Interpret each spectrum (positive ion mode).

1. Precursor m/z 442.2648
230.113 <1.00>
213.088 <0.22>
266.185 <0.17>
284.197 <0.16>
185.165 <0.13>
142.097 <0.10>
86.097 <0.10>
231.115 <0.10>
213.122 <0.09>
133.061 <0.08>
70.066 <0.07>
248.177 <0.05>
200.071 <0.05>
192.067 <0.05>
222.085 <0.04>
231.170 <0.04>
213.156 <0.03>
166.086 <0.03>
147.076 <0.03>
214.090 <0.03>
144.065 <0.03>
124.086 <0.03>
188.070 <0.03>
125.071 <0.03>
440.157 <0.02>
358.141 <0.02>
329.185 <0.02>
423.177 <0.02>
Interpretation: Likely formula C20H35N5O6 ([M+H]+, ion C20H36N5O6+). This scan alone may not settle the call. Retention 55 s.
Peak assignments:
70.066: C4H8N+
86.097: C5H12N+
133.061: C4H9N2O3+
142.097: C6H12N3O+
185.165: C10H21N2O+
192.067: C10H10NO3+
200.071: C12H10NO2+
213.088: C9H13N2O4+
213.122: C10H17N2O3+
230.113: C9H16N3O4+
248.177: C14H22N3O+
266.185: C14H24N3O2+
Possible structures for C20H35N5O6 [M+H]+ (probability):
CCC(C)C(N)C(=O)NC(C(=O)N1CCCC1C(=O)NC(CC(N)=O)C(=O)O)C(C)C (in silico), p=0.08
CC(C)CC(N)C(=O)NC(C(=O)N1CCCC1C(=O)NC(CC(N)=O)C(=O)O)C(C)C (in silico), p=0.04
none of these, p=0.88

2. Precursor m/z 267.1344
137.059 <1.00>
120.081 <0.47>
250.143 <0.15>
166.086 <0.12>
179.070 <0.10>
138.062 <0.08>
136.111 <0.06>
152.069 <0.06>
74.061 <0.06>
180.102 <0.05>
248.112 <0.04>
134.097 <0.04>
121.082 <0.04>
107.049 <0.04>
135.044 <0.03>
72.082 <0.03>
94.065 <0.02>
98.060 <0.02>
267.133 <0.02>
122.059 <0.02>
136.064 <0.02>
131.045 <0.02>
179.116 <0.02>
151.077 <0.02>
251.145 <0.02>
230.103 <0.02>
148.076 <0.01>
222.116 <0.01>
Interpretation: Tentative composition C13H19N2O4+. This scan alone may not settle the call. Retention 58 s.
Peak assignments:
74.061: C3H8NO+
120.081: C8H10N+
136.111: C9H14N+
137.059: C8H9O2+
152.069: C8H10NO2+
166.086: C9H12NO2+
179.070: C10H11O3+ (C3H8N2O lost)
180.102: C10H14NO2+ (C3H5NO2 lost)
267.133: C13H19N2O4+ (precursor)

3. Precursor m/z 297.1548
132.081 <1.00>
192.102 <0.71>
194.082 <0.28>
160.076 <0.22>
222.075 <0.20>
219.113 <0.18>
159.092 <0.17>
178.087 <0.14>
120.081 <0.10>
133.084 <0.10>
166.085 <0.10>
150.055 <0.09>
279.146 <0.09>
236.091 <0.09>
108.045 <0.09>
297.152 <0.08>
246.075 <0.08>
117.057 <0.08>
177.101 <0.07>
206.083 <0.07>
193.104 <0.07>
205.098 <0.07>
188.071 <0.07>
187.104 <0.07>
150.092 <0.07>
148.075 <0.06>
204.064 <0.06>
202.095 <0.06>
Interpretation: Formula candidates: C13H21N4O4+ (score 0.65, explains 96%). The first would be C13H20N4O4 as [M+H]+. Under C13H21N4O4+: peaks explained: 279.146 C13H19N4O3+, 236.091 C12H14NO4+, 222.075 C11H12NO4+, 219.113 C12H15N2O2+, 206.083 C11H12NO3+, 205.098 C11H13N2O2+, 204.064 C11H10NO3+, 202.095 C11H12N3O+, 194.082 C10H12NO3+, 192.102 C11H14NO2+, 188.071 C11H10NO2+, 178.087 C10H12NO2+, 177.101 C10H13N2O+, 160.076 C10H10NO+, 159.092 C10H11N2+, 150.092 C9H12NO+, 150.055 C8H8NO2+, 148.075 C9H10NO+, 132.081 C9H10N+, 120.081 C8H10N+, 108.045 C6H6NO+. Retention 55 s.

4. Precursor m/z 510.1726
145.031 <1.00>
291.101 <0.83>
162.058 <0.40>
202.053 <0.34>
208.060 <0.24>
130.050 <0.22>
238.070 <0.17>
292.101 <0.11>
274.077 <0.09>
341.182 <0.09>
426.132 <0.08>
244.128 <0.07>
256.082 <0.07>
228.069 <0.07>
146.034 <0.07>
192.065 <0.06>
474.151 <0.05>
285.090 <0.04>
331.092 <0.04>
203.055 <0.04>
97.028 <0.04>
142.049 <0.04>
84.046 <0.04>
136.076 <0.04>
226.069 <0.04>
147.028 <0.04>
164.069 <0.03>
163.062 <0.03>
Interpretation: Probably not a sample metabolite as such: calcium adduct ion, CaC18H34N2O12+. Retention 52 s.

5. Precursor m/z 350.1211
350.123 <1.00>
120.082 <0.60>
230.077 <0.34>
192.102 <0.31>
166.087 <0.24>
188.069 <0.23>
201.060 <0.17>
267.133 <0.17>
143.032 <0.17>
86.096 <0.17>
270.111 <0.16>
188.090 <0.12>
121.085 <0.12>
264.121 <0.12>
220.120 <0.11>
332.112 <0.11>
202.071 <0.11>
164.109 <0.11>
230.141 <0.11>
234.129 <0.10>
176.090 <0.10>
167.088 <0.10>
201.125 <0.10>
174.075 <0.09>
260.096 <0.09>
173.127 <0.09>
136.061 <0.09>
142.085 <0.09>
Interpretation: Likely formula C15H21NO7 ([M+Na]+, ion C15H21NNaO7+). Likely class: Carboxylic acids and derivatives. This scan alone may not settle the call. Retention 34 s.
Peak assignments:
86.096: C5H12N+
120.082: C8H10N+
136.061: C4H10NO4+
166.087: C9H12NO2+
176.090: C7H14NO4+
192.102: C11H14NO2+
201.125: C12H18NaO+
202.071: C8H12NO5+
220.120: C9H18NO5+
230.077: C11H13NNaO3+
230.141: C11H20NO4+
264.121: C12H19NNaO4+ (C3H2O3 lost)
270.111: C14H17NNaO3+ (CH4O4 lost)
332.112: C15H19NNaO6+ (H2O lost)
350.123: C15H21NNaO7+ (precursor)

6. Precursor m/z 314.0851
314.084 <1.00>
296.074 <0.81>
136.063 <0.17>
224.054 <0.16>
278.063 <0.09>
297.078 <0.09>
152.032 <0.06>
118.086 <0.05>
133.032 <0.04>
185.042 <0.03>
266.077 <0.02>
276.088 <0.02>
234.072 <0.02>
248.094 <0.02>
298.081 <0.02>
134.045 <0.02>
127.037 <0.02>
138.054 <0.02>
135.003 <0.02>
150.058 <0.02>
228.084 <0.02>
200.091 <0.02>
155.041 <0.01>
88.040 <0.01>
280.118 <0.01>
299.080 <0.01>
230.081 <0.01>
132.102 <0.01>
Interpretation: Tentatively N-Fructosyl pyroglutamate, O=C(O)C1CCC(=O)N1CC1(O)OC(CO)C(O)C1O or a related isomer (C11H17NO8, [M+Na]+). Retention 18 s.
Peak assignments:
118.086: C5H12NO2+
152.032: C5H7NNaO3+
296.074: C11H15NNaO7+ (H2O lost)
314.084: C11H17NNaO8+ (precursor)
Possible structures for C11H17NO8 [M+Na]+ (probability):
N-Fructosyl pyroglutamate, O=C(O)C1CCC(=O)N1CC1(O)OC(CO)C(O)C1O, p=0.17
O=C(O)C1CCC(=O)N1CC1(O)OCC(O)C(O)C1O, p=0.09
none of these, p=0.74

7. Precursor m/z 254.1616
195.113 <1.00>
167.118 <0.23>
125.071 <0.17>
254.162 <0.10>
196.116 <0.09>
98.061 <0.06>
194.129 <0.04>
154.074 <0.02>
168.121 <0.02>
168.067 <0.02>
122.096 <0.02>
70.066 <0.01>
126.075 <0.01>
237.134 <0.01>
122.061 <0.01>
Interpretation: Tentatively Verpacamide A, NC(N)=NCCCC1NC(=O)C2CCCN2C1=O or a related isomer (C11H19N5O2, [M+H]+). Retention 24 s.
Peak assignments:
98.061: C5H8NO+
125.071: C6H9N2O+
167.118: C9H15N2O+ (C2H5N3O lost)
194.129: C10H16N3O+ (CH4N2O lost)
195.113: C10H15N2O2+ (CH5N3 lost)
254.162: C11H20N5O2+ (precursor)
Possible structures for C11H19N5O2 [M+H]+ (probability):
Verpacamide A, NC(N)=NCCCC1NC(=O)C2CCCN2C1=O, p=0.59
none of these, p=0.41

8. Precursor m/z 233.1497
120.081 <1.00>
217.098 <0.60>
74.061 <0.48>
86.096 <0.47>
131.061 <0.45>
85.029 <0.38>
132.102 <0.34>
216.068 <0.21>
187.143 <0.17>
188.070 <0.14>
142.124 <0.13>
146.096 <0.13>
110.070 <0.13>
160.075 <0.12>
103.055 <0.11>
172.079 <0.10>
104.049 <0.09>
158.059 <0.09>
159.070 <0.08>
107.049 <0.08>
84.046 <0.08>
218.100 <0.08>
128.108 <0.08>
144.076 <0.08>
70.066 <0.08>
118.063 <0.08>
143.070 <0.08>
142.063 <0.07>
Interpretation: Tentatively Threonylleucine, CC(C)CC(NC(=O)C(N)C(C)O)C(=O)O or a related isomer (C10H20N2O4, [M+H]+). This scan alone may not settle the call. Retention 39 s.
Peak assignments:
70.066: C4H8N+
74.061: C3H8NO+
84.046: C4H6NO+
85.029: C4H5O2+
86.096: C5H12N+
103.055: C8H7+
104.049: C7H6N+
107.049: C7H7O+
120.081: C8H10N+
128.108: C7H14NO+
131.061: C8H7N2+
132.102: C6H14NO2+
143.070: C7H11O3+ (C3H10N2O lost)
187.143: C9H19N2O2+ (CH2O2 lost)
Possible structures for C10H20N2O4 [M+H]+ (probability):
Threonylleucine, CC(C)CC(NC(=O)C(N)C(C)O)C(=O)O, p=0.41
Thr-Ile, CCC(C)C(NC(=O)C(N)C(C)O)C(=O)O, p=0.05
none of these, p=0.54

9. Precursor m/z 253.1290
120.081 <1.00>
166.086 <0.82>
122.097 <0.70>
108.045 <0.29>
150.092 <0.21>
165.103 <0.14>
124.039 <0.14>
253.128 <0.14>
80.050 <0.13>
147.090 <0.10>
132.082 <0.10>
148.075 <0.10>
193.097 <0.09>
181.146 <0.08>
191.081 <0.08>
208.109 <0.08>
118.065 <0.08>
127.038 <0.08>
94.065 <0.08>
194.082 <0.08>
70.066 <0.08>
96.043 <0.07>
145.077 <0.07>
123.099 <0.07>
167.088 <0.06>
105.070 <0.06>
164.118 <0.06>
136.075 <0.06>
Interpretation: Likely formula C11H16N4O3 ([M+H]+, ion C11H17N4O3+). Retention 41 s.
Peak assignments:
70.066: C4H8N+
80.050: C5H6N+
94.065: C6H8N+
96.043: C5H6NO+
105.070: C8H9+
108.045: C6H6NO+
118.065: C8H8N+
120.081: C8H10N+
122.097: C8H12N+
124.039: C6H6NO2+
127.038: C6H7O3+
132.082: C9H10N+
136.075: C8H10NO+
145.077: C9H9N2+
147.090: C9H11N2+
148.075: C9H10NO+
150.092: C9H12NO+
164.118: C9H14N3+ (C2H3NO3 lost)
165.103: C9H13N2O+ (C2H4N2O2 lost)
166.086: C9H12NO2+ (C2H5N3O lost)
181.146: C9H17N4+ (C2O3 lost)
191.081: C10H11N2O2+ (CH6N2O lost)
193.097: C10H13N2O2+ (CH4N2O lost)
194.082: C10H12NO3+ (CH5N3 lost)
208.109: C10H14N3O2+ (CH3NO lost)
253.128: C11H17N4O3+ (precursor)

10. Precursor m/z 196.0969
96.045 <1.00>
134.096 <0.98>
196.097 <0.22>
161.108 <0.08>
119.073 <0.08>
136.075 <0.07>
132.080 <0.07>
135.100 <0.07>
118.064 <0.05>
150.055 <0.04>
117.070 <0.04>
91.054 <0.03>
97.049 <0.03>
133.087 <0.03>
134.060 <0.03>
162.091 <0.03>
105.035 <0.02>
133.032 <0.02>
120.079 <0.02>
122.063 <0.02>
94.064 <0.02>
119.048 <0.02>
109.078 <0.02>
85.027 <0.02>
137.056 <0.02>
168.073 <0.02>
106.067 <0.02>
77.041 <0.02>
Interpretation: Tentative composition C10H14NO3+. Retention 37 s.
Peak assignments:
96.045: C5H6NO+
118.064: C8H8N+ (C2H6O3 lost)
132.080: C9H10N+ (CH2O2 + H2O lost)
134.096: C9H12N+ (CH2O3 lost)
136.075: C8H10NO+ (C2H4O2 lost)
150.055: C8H8NO2+ (C2H6O lost)
196.097: C10H14NO3+ (precursor)

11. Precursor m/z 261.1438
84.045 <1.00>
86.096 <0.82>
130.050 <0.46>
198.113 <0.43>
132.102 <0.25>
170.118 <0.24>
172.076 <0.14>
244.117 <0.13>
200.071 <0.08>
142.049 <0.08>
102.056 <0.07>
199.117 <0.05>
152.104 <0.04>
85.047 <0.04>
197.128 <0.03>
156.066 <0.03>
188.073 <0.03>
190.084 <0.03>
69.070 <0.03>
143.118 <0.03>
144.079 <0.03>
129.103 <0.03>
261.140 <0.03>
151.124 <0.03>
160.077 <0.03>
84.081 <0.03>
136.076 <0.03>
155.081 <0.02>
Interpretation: [M+H]+ of C11H20N2O5; probably gamma-Glutamylleucine, CC(C)CC(NC(=O)CCC(N)C(=O)O)C(=O)O or a near isomer. Retention 56 s.
Peak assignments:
84.045: C4H6NO+
86.096: C5H12N+
102.056: C4H8NO2+
130.050: C5H8NO3+
132.102: C6H14NO2+
142.049: C6H8NO3+
170.118: C9H16NO2+ (C2H5NO3 lost)
172.076: C11H10NO+ (H11NO4 lost)
198.113: C10H16NO3+ (CH5NO2 lost)
244.117: C11H18NO5+ (NH3 lost)
Possible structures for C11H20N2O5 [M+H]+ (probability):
gamma-Glutamylleucine, CC(C)CC(NC(=O)CCC(N)C(=O)O)C(=O)O, p=0.46
gamma-Glu-Ile, CCC(C)C(NC(=O)CCC(N)C(=O)O)C(=O)O, p=0.05
CC(C)CC(NC(CCC(N)=O)C(=O)O)C(=O)O, p=0.04
Glu-Leu, CC(C)CC(NC(=O)C(N)CCC(=O)O)C(=O)O, p=0.03
none of these, p=0.42

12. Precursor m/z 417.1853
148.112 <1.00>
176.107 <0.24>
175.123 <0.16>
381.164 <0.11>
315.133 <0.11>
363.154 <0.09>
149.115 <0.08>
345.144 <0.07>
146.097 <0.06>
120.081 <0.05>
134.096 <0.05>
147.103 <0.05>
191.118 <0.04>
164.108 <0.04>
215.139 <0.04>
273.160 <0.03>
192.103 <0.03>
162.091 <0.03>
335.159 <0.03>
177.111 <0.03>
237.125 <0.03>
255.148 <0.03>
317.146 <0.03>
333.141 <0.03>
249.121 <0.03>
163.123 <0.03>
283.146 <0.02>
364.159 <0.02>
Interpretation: Neutral losses: 2 H2O to 381.164. By mass alone: 146.097 C10H12N+. Formula candidates: C18H29N2O9+ (score 0.13, explains 100%). Retention 47 s.

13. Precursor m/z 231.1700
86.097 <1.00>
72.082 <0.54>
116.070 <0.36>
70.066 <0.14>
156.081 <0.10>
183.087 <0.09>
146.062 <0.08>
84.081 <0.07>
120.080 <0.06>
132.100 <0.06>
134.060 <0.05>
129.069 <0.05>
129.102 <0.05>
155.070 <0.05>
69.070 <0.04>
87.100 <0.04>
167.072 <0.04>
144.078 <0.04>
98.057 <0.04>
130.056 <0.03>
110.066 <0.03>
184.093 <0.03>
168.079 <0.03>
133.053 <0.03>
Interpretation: Tentatively H-Ile-Val-OH, CCC(C)C(N)C(=O)NC(C(=O)O)C(C)C or a related isomer (C11H22N2O3, [M+H]+). Likely class: Carboxylic acids and derivatives. Retention 54 s.
Peak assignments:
70.066: C4H8N+
72.082: C4H10N+
84.081: C5H10N+
86.097: C5H12N+
116.070: C5H10NO2+
120.080: C8H10N+
129.102: C6H13N2O+
132.100: C6H14NO2+ (C5H9NO lost)
Possible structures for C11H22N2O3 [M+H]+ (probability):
H-Ile-Val-OH, CCC(C)C(N)C(=O)NC(C(=O)O)C(C)C, p=0.11
Leucylvaline, CC(C)CC(N)C(=O)NC(C(=O)O)C(C)C, p=0.09
none of these, p=0.80

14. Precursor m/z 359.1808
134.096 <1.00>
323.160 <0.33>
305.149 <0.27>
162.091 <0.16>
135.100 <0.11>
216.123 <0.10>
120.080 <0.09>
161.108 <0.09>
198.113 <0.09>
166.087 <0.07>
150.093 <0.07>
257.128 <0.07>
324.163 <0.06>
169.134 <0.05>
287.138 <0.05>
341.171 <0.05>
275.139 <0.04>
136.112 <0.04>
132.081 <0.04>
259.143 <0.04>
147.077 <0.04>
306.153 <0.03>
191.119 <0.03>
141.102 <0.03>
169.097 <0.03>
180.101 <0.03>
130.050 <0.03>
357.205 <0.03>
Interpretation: Likely formula C16H26N2O7 ([M+H]+, ion C16H27N2O7+). Retention 35 s.
Peak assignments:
120.080: C8H10N+
134.096: C9H12N+
136.112: C9H14N+
161.108: C10H13N2+
162.091: C10H12NO+
166.087: C9H12NO2+
169.134: C9H17N2O+
198.113: C10H16NO3+
216.123: C10H18NO4+
257.128: C15H17N2O2+
275.139: C15H19N2O3+ (CH8O4 lost)
287.138: C16H19N2O3+ (H8O4 lost)
305.149: C16H21N2O4+ (3 H2O lost)
323.160: C16H23N2O5+ (2 H2O lost)
341.171: C16H25N2O6+ (H2O lost)
Possible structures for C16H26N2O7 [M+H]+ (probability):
O=Cc1ccc(CO)n1CCCCNCC(=O)C(O)C(O)C(O)CO (in silico), p=0.15
none of these, p=0.85

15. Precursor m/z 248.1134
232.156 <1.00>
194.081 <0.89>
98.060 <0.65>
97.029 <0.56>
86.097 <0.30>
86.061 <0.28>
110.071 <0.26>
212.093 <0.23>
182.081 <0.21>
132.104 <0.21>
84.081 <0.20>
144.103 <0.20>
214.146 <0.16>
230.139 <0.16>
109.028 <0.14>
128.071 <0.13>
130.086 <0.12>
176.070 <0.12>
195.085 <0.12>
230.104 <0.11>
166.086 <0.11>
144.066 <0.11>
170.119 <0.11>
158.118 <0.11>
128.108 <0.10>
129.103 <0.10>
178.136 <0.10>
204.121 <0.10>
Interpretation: Tentative composition C10H18NO6+. Another ion of the same compound would help confirm this. Retention 25 s.
Peak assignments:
84.081: C5H10N+
86.061: C4H8NO+
86.097: C5H12N+
97.029: C5H5O2+
98.060: C5H8NO+
109.028: C6H5O2+
128.071: C6H10NO2+
128.108: C7H14NO+
130.086: C6H12NO2+
144.066: C6H10NO3+
144.103: C7H14NO2+
158.118: C8H16NO2+ (C2H2O4 lost)
166.086: C9H12NO2+ (CH6O4 lost)
176.070: C10H10NO2+ (H8O4 lost)
182.081: C9H12NO3+ (CH6O3 lost)
194.081: C10H12NO3+ (3 H2O lost)
204.121: C9H18NO4+ (CO2 lost)
212.093: C10H14NO4+ (2 H2O lost)
230.104: C10H16NO5+ (H2O lost)

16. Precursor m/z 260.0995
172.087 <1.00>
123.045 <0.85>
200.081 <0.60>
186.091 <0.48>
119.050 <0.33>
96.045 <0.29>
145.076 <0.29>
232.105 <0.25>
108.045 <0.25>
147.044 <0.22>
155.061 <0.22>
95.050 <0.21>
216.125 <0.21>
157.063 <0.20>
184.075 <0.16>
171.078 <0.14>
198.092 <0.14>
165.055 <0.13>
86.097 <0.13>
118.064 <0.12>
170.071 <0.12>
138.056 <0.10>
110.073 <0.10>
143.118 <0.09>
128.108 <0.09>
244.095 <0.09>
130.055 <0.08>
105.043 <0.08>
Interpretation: Tentative composition C13H14N3O3+. Another ion of the same compound would help confirm this. Retention 35 s.
Peak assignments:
95.050: C6H7O+
96.045: C5H6NO+
105.043: C6H5N2+
108.045: C6H6NO+
118.064: C8H8N+
119.050: C8H7O+
123.045: C7H7O2+
138.056: C7H8NO2+
145.076: C9H9N2+
147.044: C9H7O2+
155.061: C10H7N2+
165.055: C9H9O3+ (C4H5N3 lost)
170.071: C10H8N3+ (C3H6O3 lost)
172.087: C10H10N3+ (C3H4O3 lost)
184.075: C12H10NO+ (CH4N2O2 lost)
186.091: C12H12NO+ (CH2N2O2 lost)
200.081: C11H10N3O+ (C2H4O2 lost)
232.105: C12H14N3O2+ (CO lost)

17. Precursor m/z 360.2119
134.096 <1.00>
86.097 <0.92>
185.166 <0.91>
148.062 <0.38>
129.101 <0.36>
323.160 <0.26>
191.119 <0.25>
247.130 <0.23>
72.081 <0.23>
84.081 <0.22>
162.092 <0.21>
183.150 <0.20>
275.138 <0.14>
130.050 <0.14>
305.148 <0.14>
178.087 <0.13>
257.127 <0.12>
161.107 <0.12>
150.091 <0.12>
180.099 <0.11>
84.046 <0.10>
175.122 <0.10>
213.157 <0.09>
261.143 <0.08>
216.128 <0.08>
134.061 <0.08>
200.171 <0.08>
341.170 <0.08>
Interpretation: Tentatively Leu-Val-Glu, CC(C)CC(N)C(=O)NC(C(=O)NC(CCC(=O)O)C(=O)O)C(C)C or a related isomer (C16H29N3O6, [M+H]+). This scan alone may not settle the call. Retention 44 s.
Peak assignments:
72.081: C4H10N+
84.046: C4H6NO+
84.081: C5H10N+
86.097: C5H12N+
129.101: C6H13N2O+
130.050: C5H8NO3+
134.061: C8H8NO+
134.096: C9H12N+
150.091: C9H12NO+
161.107: C10H13N2+
162.092: C10H12NO+
175.122: C11H15N2+
178.087: C10H12NO2+
183.150: C10H19N2O+
185.166: C10H21N2O+
191.119: C11H15N2O+
213.157: C11H21N2O2+
257.127: C15H17N2O2+
261.143: C11H21N2O5+ (C5H9NO lost)
275.138: C15H19N2O3+ (CH11NO3 lost)
Possible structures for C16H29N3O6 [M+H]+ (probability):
Leu-Val-Glu, CC(C)CC(N)C(=O)NC(C(=O)NC(CCC(=O)O)C(=O)O)C(C)C, p=0.26
Ile-Val-Glu, CCC(C)C(N)C(=O)NC(C(=O)NC(CCC(=O)O)C(=O)O)C(C)C, p=0.11
none of these, p=0.63

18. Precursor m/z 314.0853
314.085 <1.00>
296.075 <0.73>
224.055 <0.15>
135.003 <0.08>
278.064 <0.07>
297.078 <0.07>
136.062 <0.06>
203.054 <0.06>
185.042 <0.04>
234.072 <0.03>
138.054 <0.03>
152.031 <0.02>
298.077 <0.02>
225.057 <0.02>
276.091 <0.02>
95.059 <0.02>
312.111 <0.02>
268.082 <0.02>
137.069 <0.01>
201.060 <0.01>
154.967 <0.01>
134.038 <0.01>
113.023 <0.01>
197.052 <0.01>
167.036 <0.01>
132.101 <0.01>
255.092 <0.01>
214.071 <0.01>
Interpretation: Tentatively N-Fructosyl pyroglutamate, O=C(O)C1CCC(=O)N1CC1(O)OC(CO)C(O)C1O or a related isomer (C11H17NO8, [M+Na]+). Retention 17 s.
Peak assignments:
185.042: C6H10NaO5+
296.075: C11H15NNaO7+ (H2O lost)
314.085: C11H17NNaO8+ (precursor)
Possible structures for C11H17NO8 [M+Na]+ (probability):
N-Fructosyl pyroglutamate, O=C(O)C1CCC(=O)N1CC1(O)OC(CO)C(O)C1O, p=0.17
O=C(O)C1CCC(=O)N1CC1(O)OCC(O)C(O)C1O, p=0.09
none of these, p=0.74

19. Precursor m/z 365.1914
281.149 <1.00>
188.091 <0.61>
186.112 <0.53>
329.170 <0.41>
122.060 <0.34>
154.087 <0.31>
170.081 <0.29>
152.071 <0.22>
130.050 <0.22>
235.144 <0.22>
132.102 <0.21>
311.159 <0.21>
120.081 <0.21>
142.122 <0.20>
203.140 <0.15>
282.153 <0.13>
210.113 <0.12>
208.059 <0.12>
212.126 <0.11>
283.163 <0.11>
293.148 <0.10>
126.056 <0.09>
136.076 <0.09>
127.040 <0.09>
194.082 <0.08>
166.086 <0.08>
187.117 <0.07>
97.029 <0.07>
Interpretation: Likely formula C15H28N2O8 ([M+H]+, ion C15H29N2O8+). Likely class: Carboxylic acids and derivatives. Retention 39 s.
Peak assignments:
97.029: C5H5O2+
120.081: C8H10N+
122.060: C7H8NO+
126.056: C6H8NO2+
127.040: C6H7O3+
130.050: C5H8NO3+
132.102: C6H14NO2+
136.076: C8H10NO+
142.122: C8H16NO+
152.071: C8H10NO2+
154.087: C8H12NO2+
166.086: C9H12NO2+
170.081: C8H12NO3+
186.112: C9H16NO3+
188.091: C8H14NO4+
194.082: C10H12NO3+
203.140: C9H19N2O3+
212.126: C11H18NO3+
235.144: C13H19N2O2+
281.149: C14H21N2O4+ (CH8O4 lost)
283.163: C14H23N2O4+ (CH6O4 lost)
293.148: C15H21N2O4+ (H8O4 lost)
311.159: C15H23N2O5+ (3 H2O lost)
329.170: C15H25N2O6+ (2 H2O lost)
Possible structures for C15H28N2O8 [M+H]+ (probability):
CC(C)CC(NC(=O)C(C)NCC(=O)C(O)C(O)C(O)CO)C(=O)O (in silico), p=0.08
CC(C)CC(NC(=O)C(C)NC(C=O)C(O)C(O)C(O)CO)C(=O)O (in silico), p=0.04
none of these, p=0.88

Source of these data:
Source given for the study: food metagenome
MS platform: maXis
Sample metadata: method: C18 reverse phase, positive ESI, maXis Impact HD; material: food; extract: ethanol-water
Project: GFOP - Food - Plate1-26;28
